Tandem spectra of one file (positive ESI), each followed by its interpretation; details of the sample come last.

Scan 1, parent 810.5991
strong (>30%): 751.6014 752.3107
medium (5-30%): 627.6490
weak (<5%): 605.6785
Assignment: Ion formula C44H86NNaO8P+; adduct and structure open. This scan alone may not settle the call. Retention 22.1 min.

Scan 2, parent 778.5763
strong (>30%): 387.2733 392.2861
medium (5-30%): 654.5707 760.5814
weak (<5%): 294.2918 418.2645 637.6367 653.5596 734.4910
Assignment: Ion formula C45H81NO7P+; adduct and structure open. Likely class: Glycerophospholipids. This scan alone may not settle the call. Retention 22.2 min.

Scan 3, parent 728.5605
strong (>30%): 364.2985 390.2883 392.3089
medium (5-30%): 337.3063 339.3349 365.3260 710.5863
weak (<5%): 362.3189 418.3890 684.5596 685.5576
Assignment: Tentative composition C41H79NO7P+. This scan alone may not settle the call. Retention 22.2 min.

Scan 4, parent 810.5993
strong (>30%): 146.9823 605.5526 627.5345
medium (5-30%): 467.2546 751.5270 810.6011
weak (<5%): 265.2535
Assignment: Precursor loses C3H9N to 751.5270. Tentative composition C44H86NNaO8P+. This scan alone may not settle the call. Retention 22.3 min.

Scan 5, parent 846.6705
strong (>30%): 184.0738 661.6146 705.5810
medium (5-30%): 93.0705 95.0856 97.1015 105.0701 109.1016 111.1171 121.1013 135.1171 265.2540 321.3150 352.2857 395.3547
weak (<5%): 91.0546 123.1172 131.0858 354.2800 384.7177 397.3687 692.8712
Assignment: Small ions: 135.1171 C10H15+, 121.1013 C9H13+, 111.1171 C8H15+, 109.1016 C8H13+, 105.0701 C8H9+, 97.1015 C7H13+, 95.0856 C7H11+, 93.0705 C7H9+. Retention 22.3 min.

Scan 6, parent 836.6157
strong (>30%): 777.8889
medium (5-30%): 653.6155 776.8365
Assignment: Tentative composition C46H88NNaO8P+. This scan alone may not settle the call. Some main peaks are unassigned, so the spectrum may be mixed. Retention 22.4 min.

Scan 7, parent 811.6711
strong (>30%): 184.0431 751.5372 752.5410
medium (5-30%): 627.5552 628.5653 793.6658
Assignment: Tentative composition C47H92N2O6P+. This scan alone may not settle the call. Some main peaks are unassigned, so the spectrum may be mixed. Retention 22.4 min.

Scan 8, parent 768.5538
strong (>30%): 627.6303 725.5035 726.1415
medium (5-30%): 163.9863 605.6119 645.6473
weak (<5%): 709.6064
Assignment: Ion formula C41H80NNaO8P+; adduct and structure open. This scan alone may not settle the call. Some main peaks are unassigned, so the spectrum may be mixed. Retention 22.5 min.

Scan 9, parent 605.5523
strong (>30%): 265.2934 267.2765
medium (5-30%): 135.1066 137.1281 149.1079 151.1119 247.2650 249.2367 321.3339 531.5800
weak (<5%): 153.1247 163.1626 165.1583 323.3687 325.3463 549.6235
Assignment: Tentative composition C39H73O4+. This scan alone may not settle the call. Some main peaks are unassigned, so the spectrum may be mixed. Retention 22.5 min.

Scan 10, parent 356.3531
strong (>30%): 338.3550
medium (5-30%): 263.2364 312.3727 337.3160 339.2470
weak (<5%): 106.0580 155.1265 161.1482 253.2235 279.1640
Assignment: Ion formula C22H46NO2+; adduct and structure open. Some main peaks are unassigned, so the spectrum may be mixed. Retention 22.5 min.

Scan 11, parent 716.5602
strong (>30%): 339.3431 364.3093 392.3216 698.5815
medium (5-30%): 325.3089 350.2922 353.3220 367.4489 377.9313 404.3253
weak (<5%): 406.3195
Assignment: Ion formula C40H79NO7P+; adduct and structure open. This scan alone may not settle the call. Retention 22.6 min.

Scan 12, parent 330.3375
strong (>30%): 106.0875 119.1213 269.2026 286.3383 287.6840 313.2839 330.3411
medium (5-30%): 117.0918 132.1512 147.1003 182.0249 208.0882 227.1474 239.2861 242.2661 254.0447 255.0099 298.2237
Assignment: Tentative composition C20H44NO2+. Some main peaks are unassigned, so the spectrum may be mixed. Retention 22.6 min.

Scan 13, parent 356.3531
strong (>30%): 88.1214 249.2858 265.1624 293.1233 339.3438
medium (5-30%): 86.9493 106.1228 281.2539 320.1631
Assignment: Tentative composition C22H46NO2+. Some main peaks are unassigned, so the spectrum may be mixed. Retention 22.7 min.

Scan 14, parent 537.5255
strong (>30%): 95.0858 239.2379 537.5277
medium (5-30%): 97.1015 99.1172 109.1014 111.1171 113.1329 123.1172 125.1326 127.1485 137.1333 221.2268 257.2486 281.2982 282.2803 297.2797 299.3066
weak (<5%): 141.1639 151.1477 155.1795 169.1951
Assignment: Small ions: 137.1333 C10H17+, 123.1172 C9H15+, 113.1329 C8H17+, 111.1171 C8H15+, 109.1014 C8H13+, 99.1172 C7H15+, 97.1015 C7H13+, 95.0858 C7H11+. Retention 22.7 min.

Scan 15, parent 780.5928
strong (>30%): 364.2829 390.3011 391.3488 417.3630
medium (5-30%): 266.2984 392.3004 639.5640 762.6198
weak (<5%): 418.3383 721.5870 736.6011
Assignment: Tentative composition C45H83NO7P+. This scan alone may not settle the call. Retention 22.7 min.

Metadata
Organism: Homo sapiens
MS platform: LTQ Orbitrap Velos
Treatment: viral protein S plasmid
Strain: HEK293T
Time: 48 h
Material: cells
Study: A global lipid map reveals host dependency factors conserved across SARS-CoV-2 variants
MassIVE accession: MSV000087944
